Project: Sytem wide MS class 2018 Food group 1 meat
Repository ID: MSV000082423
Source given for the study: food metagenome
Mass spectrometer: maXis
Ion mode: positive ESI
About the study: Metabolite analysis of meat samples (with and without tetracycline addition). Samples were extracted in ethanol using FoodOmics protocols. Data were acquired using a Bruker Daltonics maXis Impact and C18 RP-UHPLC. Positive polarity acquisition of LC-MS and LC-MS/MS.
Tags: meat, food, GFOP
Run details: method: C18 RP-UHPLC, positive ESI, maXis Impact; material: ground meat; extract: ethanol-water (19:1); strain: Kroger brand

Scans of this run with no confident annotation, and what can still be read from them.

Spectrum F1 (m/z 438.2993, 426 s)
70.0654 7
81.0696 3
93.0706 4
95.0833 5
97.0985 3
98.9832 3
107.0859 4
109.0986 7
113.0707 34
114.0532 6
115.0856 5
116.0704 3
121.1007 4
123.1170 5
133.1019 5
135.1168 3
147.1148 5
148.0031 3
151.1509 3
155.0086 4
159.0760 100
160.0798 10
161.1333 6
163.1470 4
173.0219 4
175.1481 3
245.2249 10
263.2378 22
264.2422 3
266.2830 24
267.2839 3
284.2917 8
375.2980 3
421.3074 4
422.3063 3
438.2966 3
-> Best ion formula, uncertain: C21H45NO6P+. Some main peaks are unassigned, so the spectrum may be mixed.

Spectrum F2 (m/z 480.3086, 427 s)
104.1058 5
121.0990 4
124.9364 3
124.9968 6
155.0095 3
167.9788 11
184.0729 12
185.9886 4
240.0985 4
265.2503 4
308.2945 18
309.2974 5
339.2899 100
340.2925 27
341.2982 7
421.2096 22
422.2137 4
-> Ion formula C23H47NO7P+; adduct and structure open.

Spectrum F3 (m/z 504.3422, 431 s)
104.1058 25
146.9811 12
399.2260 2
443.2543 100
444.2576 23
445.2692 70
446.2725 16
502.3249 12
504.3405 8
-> Ion formula C24H52NNaO6P+; adduct and structure open. This scan alone may not settle the call.

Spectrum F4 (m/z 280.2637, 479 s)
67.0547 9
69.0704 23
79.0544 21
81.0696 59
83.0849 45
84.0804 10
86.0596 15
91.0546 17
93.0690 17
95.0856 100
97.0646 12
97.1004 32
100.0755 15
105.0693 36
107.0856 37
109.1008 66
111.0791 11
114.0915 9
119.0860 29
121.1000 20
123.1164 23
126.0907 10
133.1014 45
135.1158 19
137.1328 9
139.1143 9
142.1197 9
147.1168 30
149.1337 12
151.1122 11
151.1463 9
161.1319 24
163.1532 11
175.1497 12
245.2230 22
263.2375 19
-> Probably FA 18:2 amide, C18H33NO, as [M+H]+.
Peak assignments: 151.1122 C10H15O+; 147.1168 C11H15+; 137.1328 C10H17+; 135.1158 C10H15+; 133.1014 C10H13+; 126.0907 C7H12NO+; 123.1164 C9H15+; 121.1000 C9H13+; 119.0860 C9H11+; 114.0915 C6H12NO+; 109.1008 C8H13+; 107.0856 C8H11+; 105.0693 C8H9+; 100.0755 C5H10NO+; 97.1004 C7H13+; 97.0646 C6H9O+; 95.0856 C7H11+; 93.0690 C7H9+; 91.0546 C7H7+; 86.0596 C4H8NO+; 84.0804 C5H10N+; 83.0849 C6H11+; 81.0696 C6H9+; 79.0544 C6H7+; 69.0704 C5H9+; 67.0547 C5H7+

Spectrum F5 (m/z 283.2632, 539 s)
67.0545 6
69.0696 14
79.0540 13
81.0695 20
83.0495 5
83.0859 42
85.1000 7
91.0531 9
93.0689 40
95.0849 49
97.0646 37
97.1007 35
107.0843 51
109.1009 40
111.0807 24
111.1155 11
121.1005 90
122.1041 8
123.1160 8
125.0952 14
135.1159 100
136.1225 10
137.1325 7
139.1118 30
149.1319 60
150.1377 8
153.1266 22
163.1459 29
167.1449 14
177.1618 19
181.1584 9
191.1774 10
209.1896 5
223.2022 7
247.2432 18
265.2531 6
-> Ion C18H35O2+, likely [M+H]+ of C18H34O2; structure open.
Peak assignments: 209.1896 C14H25O+ (loss of C4H10O); 181.1584 C12H21O+; 153.1266 C10H17O+; 149.1319 C11H17+; 139.1118 C9H15O+; 137.1325 C10H17+; 135.1159 C10H15+; 125.0952 C8H13O+; 123.1160 C9H15+; 121.1005 C9H13+; 111.0807 C7H11O+; 109.1009 C8H13+; 107.0843 C8H11+; 97.1007 C7H13+; 97.0646 C6H9O+; 95.0849 C7H11+; 93.0689 C7H9+; 91.0531 C7H7+; 85.1000 C6H13+; 83.0859 C6H11+; 83.0495 C5H7O+; 81.0695 C6H9+; 79.0540 C6H7+; 69.0696 C5H9+; 67.0545 C5H7+

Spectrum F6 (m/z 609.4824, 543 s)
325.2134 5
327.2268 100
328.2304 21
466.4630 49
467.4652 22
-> Ranked ion formulas (unconfirmed): C37H70O2PS+ 0.10.

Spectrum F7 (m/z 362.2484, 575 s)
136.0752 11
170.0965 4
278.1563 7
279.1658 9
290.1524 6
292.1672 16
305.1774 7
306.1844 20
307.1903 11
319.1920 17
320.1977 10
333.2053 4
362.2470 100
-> Neutral losses: C4H8 to 306.1844. Fragments with one fitting formula: 170.0965 C12H12N+, 136.0752 C8H10NO+. Commonly read as 136.0752 (tyrosine immonium), though other structures fit.

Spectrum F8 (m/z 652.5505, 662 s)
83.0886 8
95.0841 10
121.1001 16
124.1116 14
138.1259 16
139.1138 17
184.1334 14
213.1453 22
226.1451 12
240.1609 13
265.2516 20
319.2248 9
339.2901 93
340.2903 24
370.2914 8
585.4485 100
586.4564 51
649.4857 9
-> Best ion formula, uncertain: C39H74NO6+. Some main peaks are unassigned, so the spectrum may be mixed.

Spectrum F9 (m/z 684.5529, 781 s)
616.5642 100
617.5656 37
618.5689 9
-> Reads as inorganic or metal-containing ion.
